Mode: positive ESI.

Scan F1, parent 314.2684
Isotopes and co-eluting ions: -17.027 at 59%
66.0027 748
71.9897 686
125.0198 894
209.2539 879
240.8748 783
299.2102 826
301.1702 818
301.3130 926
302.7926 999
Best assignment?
Ion formula probably C18H36NO3+. Much of the strong signal is not assigned to this ion. It comes off at 6.0 min. Collision energy 30.

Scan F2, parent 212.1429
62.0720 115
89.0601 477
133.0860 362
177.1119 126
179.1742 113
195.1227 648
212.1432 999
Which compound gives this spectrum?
Unassigned. The spectrum may be mixed. It comes off at 6.0 min. Collision energy 30.

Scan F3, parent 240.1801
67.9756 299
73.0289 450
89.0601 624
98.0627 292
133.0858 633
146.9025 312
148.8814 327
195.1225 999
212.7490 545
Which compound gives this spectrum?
Ion formula probably C10H26NO5+. The call may need more than this one scan. The spectrum may be mixed. It comes off at 6.0 min. Collision energy 30.

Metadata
Acquired on: Thermo Q Exactive HF-X Orbitrap
Run type: pooled QC
Method: data-dependent MS2, positive mode
Sample metadata: material: Hep3B Cells; chromatography: Reversed phase; Thermo Accucore C30 (150 x 2.1mm,2.6um)
Study: Hep3B PNPLA3 wild type and PNPLA3(I148M) lipidomics
